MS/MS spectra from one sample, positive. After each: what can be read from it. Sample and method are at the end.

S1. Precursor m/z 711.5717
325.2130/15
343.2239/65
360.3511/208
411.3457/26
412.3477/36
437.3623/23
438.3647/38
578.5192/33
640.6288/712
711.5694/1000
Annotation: Tentative composition C47H76NaO3+. Another ion of the same compound would help confirm this. Eluted at 551 s.

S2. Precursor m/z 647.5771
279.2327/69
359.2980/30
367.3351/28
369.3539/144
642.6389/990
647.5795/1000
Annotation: Tentative composition C45H75O2+. Eluted at 553 s.

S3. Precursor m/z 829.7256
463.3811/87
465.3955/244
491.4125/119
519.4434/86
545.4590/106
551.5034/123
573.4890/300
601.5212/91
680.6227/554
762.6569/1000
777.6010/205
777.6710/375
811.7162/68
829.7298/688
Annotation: Tentative composition C53H97O6+. Eluted at 554 s.
Annotated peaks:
  463.3811 = C29H51O4+
  465.3955 = C29H53O4+
  491.4125 = C31H55O4+
  519.4434 = C33H59O4+
  545.4590 = C35H61O4+
  551.5034 = C35H67O4+
  573.4890 = C37H65O4+
  601.5212 = C39H69O4+
  777.6710 = C52H89O4+ (loss of CH8O2)
  811.7162 = C53H95O5+ (loss of H2O)
  829.7298 = C53H97O6+ (precursor)

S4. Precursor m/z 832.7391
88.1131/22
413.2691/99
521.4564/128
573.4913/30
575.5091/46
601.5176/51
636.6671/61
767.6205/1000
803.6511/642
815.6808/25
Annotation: Composition C52H98NO6+; not identified further. A better scan would help confirm this. Much of the strong signal is not assigned to this ion. Eluted at 559 s.

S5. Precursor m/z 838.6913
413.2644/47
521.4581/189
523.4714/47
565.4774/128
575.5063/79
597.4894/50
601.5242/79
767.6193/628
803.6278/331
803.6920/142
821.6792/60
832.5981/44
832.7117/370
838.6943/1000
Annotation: Tentative composition C53H92NO6+. Eluted at 559 s.
Annotated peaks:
  523.4714 = C33H63O4+
  565.4774 = C35H65O5+
  597.4894 = C39H65O4+
  767.6193 = C49H83O6+ (loss of C4H9N)
  838.6943 = C53H92NO6+ (precursor)

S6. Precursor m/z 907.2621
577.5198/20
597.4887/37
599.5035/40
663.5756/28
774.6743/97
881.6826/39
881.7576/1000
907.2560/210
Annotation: Reads as siloxane background ion. A better scan would help confirm this. Eluted at 562 s.

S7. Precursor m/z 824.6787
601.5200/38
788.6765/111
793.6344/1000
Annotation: Tentative composition C52H90NO6+. Eluted at 565 s.
Annotated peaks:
  793.6344 = C51H85O6+ (loss of CH5N)

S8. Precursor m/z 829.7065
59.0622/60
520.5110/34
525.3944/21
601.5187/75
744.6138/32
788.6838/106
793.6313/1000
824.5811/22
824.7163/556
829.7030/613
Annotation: Composition C51H93N2O6+; not identified further. Another ion of the same compound would help confirm this. Much of the strong signal is not assigned to this ion. Eluted at 565 s.

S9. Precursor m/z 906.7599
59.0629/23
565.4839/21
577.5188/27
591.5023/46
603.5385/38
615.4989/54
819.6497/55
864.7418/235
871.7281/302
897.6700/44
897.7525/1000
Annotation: Tentative composition C58H100NO6+. Eluted at 568 s.

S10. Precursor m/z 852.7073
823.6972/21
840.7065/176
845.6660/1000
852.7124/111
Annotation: Tentative composition C54H94NO6+. Much of the strong signal is not assigned to this ion. Eluted at 573 s.

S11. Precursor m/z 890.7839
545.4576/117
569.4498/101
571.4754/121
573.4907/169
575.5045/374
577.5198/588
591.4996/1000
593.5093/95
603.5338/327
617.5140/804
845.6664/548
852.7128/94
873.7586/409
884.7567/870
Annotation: Tentative composition C55H104NO7+. Eluted at 573 s.
Annotated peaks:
  545.4576 = C35H61O4+
  573.4907 = C37H65O4+
  575.5045 = C37H67O4+
  577.5198 = C37H69O4+
  591.4996 = C37H67O5+
  593.5093 = C37H69O5+
  603.5338 = C39H71O4+
  617.5140 = C39H69O5+
  873.7586 = C55H101O7+ (loss of NH3)

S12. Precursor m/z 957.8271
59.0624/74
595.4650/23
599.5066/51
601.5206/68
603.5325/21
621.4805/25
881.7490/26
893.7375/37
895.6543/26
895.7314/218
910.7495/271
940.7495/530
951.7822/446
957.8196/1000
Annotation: Tentative composition C59H109N2O7+. Another ion of the same compound would help confirm this. Much of the strong signal is not assigned to this ion. Eluted at 576 s.

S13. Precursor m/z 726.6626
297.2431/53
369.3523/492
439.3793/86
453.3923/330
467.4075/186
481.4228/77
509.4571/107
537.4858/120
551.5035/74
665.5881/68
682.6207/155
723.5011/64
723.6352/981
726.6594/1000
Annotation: Composition C44H88NO6+; not identified further. Class: Glycerolipids. Eluted at 576 s.
Annotated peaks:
  297.2431 = C18H33O3+
  369.3523 = C27H45+
  439.3793 = C27H51O4+
  453.3923 = C28H53O4+
  467.4075 = C29H55O4+
  481.4228 = C30H57O4+
  509.4571 = C32H61O4+
  537.4858 = C34H65O4+
  551.5035 = C35H67O4+
  726.6594 = C44H88NO6+ (precursor)

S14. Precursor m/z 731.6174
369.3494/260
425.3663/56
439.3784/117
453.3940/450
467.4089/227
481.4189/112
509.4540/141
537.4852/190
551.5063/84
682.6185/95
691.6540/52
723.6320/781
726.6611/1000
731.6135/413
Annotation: Composition C44H84NaO6+; not identified further. Eluted at 577 s.

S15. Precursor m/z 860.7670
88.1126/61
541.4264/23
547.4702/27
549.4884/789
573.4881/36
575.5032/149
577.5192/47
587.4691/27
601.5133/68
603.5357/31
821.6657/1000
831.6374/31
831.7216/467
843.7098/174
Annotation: Composition C54H102NO6+; not identified further. A better scan would help confirm this. Eluted at 577 s.

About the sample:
Method: QTOF positive mode
Run type: pooled QC
Data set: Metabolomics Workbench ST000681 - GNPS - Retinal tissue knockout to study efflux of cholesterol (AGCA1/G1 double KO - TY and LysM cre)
